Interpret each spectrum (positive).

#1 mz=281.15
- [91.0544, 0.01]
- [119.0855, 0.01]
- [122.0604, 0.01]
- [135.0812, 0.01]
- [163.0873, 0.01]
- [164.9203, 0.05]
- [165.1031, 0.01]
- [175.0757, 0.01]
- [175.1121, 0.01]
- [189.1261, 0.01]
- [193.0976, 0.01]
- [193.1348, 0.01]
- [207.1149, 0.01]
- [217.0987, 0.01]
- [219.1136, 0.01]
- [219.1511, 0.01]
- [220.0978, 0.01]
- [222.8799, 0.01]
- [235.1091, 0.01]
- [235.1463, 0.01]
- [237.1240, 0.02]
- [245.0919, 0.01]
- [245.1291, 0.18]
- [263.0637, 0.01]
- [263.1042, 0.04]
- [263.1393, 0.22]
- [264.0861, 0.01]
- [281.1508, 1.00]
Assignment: Unknown. Retention time: 42 s.

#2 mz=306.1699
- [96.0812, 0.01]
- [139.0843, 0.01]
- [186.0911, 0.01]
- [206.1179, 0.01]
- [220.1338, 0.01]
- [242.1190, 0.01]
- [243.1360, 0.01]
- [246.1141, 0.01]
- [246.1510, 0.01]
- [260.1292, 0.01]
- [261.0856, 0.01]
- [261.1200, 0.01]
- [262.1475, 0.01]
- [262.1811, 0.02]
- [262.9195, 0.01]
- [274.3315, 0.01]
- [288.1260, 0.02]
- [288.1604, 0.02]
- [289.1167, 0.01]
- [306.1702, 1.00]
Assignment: Fragments with one fitting formula: 96.0812 C6H10N+. Retention time: 42 s.

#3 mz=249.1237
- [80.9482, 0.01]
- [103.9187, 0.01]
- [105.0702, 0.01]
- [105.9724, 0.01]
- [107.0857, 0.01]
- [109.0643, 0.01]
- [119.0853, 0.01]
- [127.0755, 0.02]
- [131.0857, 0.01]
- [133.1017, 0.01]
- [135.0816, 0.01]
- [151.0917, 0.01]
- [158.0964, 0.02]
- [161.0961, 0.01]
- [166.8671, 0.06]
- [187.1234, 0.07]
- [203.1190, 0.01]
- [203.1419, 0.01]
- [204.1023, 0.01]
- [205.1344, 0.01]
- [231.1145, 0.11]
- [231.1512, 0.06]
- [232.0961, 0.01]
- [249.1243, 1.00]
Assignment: Fragments with one fitting formula: 158.0964 C11H12N+, 133.1017 C10H13+, 131.0857 C10H11+, 127.0755 C7H11O2+, 119.0853 C9H11+, 107.0857 C8H11+, 105.0702 C8H9+. Retention time: 43 s.

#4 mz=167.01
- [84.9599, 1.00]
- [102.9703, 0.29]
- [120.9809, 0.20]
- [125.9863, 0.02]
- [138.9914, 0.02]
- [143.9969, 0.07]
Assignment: Probably not a sample metabolite as such: calcium adduct ion, CaC3H8N2O2Na+. Retention time: 44 s.

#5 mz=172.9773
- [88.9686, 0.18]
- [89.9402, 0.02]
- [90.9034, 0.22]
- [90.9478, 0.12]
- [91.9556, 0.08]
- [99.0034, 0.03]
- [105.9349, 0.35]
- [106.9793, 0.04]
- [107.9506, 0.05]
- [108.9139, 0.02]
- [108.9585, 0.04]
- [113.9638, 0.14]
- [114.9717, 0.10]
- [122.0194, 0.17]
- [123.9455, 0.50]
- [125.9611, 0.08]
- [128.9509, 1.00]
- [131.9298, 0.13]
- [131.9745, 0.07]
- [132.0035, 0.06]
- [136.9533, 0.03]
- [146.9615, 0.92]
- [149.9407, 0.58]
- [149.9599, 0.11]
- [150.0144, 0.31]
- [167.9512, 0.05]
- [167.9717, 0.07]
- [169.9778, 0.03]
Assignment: Likely inorganic or metal-containing ion. Retention time: 46 s.

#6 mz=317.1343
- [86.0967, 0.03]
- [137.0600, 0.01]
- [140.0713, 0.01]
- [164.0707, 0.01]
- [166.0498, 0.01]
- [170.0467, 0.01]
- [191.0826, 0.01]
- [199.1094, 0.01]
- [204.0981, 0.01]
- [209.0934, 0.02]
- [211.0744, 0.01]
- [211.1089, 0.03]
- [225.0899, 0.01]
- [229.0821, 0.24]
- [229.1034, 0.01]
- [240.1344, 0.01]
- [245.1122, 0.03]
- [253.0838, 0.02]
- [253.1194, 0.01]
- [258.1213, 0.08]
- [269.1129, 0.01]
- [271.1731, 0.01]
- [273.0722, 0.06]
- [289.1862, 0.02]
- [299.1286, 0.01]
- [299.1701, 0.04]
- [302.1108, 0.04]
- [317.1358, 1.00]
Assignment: Fragments with one fitting formula: 86.0967 C5H12N+. Retention time: 58 s.

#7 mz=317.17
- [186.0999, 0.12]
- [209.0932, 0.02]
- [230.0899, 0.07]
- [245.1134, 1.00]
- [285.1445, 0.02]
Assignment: Not annotated. Retention time: 74 s.

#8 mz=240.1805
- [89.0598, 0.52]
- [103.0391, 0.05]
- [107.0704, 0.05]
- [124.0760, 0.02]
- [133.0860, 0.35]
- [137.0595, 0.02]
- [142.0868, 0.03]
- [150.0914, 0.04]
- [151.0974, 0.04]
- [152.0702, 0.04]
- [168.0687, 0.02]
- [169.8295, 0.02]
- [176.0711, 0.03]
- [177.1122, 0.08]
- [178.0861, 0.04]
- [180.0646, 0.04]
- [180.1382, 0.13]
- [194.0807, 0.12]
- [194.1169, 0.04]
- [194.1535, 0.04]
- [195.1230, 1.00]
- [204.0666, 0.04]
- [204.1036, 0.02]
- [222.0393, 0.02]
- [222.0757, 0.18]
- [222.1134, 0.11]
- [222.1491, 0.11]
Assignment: Not annotated. Retention time: 101 s.

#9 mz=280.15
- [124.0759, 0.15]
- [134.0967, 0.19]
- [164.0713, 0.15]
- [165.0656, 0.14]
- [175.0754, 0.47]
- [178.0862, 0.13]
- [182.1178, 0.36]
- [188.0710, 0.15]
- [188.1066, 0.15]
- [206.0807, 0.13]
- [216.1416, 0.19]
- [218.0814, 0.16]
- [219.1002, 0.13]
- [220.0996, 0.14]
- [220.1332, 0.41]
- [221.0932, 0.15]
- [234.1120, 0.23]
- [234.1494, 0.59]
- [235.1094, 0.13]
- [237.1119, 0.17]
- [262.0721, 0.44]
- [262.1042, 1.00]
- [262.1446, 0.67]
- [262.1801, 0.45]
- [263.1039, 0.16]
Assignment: Fragments with one fitting formula: 134.0967 C9H12N+, 124.0759 C7H10NO+. Retention time: 110 s.

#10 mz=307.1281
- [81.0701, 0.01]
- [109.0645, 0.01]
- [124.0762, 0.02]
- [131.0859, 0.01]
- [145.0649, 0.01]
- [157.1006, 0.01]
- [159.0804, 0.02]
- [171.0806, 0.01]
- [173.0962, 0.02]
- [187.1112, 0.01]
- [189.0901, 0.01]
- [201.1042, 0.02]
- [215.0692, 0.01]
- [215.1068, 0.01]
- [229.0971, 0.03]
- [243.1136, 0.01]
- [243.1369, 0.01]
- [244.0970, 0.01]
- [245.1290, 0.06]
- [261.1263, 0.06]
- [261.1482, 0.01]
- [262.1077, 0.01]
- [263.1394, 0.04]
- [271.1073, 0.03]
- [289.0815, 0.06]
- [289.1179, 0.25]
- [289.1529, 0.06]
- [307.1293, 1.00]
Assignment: Fragments with one fitting formula: 131.0859 C10H11+, 124.0762 C7H10NO+. Retention time: 113 s.

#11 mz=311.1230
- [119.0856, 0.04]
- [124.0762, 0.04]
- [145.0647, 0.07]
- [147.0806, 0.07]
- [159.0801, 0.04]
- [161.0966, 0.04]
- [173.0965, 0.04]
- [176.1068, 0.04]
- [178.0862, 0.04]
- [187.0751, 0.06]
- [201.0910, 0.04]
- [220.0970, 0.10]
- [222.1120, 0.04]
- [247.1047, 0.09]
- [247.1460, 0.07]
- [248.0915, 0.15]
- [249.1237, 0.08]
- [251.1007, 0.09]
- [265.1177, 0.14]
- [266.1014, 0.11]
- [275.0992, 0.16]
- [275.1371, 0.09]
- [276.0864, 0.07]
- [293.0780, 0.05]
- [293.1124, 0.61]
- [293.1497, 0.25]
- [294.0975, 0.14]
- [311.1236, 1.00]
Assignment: Fragments with one fitting formula: 124.0762 C7H10NO+, 119.0856 C9H11+. Retention time: 116 s.

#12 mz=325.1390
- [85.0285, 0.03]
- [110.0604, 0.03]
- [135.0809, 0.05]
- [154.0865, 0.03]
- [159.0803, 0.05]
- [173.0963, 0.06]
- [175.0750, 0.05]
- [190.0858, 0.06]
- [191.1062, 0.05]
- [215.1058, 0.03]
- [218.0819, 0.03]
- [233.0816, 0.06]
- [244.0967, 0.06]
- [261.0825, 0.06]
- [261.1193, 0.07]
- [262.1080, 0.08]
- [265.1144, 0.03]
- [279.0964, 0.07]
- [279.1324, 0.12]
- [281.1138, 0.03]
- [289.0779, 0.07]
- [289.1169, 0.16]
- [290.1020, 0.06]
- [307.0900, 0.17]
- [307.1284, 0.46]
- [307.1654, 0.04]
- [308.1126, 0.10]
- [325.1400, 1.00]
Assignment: Fragments with one fitting formula: 154.0865 C8H12NO2+, 135.0809 C9H11O+, 110.0604 C6H8NO+, 85.0285 C4H5O2+. Retention time: 116 s.

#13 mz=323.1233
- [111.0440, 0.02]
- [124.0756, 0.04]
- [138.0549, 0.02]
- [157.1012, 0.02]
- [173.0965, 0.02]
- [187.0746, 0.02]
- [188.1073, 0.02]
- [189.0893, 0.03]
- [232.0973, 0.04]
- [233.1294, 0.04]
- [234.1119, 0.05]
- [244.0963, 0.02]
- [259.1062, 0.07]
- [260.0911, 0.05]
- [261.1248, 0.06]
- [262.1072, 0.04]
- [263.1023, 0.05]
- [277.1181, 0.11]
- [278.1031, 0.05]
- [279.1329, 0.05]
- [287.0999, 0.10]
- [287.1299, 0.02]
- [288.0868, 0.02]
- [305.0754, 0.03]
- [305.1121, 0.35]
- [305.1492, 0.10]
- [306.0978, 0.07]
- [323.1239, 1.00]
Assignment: Fragments with one fitting formula: 138.0549 C7H8NO2+, 124.0756 C7H10NO+, 111.0440 C6H7O2+. Retention time: 116 s.

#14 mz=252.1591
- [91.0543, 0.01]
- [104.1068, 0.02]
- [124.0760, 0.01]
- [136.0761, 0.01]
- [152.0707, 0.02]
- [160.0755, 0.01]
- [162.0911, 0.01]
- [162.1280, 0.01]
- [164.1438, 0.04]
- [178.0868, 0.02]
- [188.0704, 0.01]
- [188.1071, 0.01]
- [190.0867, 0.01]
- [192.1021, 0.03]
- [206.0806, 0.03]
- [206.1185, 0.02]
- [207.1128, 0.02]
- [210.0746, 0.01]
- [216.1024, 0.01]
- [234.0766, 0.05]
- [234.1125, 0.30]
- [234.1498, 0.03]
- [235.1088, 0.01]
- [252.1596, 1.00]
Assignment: Fragments with one fitting formula: 164.1438 C11H18N+, 152.0707 C8H10NO2+, 104.1068 C5H14NO+. Retention time: 117 s.

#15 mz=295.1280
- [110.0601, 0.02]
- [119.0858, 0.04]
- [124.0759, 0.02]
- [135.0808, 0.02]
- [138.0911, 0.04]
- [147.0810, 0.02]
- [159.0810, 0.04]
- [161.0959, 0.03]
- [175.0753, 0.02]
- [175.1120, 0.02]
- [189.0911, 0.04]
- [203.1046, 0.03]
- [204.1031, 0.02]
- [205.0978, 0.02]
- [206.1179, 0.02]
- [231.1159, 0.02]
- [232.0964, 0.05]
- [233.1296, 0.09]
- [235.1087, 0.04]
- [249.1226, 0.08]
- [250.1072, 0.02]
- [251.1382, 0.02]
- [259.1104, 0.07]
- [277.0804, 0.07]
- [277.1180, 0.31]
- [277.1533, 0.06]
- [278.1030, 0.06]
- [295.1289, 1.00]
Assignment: Fragments with one fitting formula: 161.0959 C11H13O+, 138.0911 C8H12NO+, 135.0808 C9H11O+, 124.0759 C7H10NO+, 119.0858 C9H11+, 110.0601 C6H8NO+. Retention time: 117 s.

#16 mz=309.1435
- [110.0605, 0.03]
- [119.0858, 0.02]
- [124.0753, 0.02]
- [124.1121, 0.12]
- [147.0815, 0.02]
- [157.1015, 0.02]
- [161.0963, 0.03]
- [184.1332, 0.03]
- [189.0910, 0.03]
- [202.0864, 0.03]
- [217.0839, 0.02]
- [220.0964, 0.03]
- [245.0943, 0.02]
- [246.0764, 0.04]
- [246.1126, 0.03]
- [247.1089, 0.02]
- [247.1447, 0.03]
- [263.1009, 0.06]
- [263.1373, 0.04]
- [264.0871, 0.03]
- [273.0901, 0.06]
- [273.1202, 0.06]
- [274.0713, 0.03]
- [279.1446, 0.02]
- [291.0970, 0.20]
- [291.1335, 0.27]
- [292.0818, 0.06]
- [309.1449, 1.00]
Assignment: Fragments with one fitting formula: 124.1121 C8H14N+, 124.0753 C7H10NO+, 119.0858 C9H11+, 110.0605 C6H8NO+. Retention time: 118 s.

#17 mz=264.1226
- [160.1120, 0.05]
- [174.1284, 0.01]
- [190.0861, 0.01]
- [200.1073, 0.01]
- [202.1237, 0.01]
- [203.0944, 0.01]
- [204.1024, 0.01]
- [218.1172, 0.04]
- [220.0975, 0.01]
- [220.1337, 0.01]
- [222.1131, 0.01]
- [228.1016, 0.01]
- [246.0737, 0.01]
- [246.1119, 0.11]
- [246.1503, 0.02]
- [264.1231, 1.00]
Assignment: Fragments with one fitting formula: 160.1120 C11H14N+. Retention time: 119 s.

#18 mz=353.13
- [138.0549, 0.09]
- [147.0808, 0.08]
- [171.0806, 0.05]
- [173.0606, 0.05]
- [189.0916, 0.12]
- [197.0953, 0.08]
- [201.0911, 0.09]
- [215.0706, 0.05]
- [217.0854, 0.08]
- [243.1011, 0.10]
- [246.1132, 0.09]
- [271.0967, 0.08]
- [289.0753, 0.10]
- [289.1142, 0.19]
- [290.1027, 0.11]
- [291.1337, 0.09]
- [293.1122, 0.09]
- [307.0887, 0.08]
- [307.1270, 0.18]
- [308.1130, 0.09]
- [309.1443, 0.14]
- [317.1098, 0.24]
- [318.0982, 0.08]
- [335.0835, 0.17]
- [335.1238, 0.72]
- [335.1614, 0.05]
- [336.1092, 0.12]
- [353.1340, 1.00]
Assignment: Probably not a sample metabolite as such: calcium adduct ion, CaC11H27N3O5S+. Retention time: 119 s.

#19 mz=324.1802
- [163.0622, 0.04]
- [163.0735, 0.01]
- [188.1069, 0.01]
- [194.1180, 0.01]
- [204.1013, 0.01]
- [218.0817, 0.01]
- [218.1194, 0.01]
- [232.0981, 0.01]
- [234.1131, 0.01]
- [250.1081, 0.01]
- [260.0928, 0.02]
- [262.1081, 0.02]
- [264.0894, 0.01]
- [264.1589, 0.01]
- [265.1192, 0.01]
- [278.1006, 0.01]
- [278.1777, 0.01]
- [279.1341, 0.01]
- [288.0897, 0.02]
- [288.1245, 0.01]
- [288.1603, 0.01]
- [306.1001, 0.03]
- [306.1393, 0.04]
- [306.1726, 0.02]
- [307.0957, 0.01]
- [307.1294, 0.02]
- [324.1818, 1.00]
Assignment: No annotation. Retention time: 119 s.

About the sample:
Source given for the study: environmental samples
Mass spectrometer: Q Exactive
Material: seawater dissolved organic matter
Method: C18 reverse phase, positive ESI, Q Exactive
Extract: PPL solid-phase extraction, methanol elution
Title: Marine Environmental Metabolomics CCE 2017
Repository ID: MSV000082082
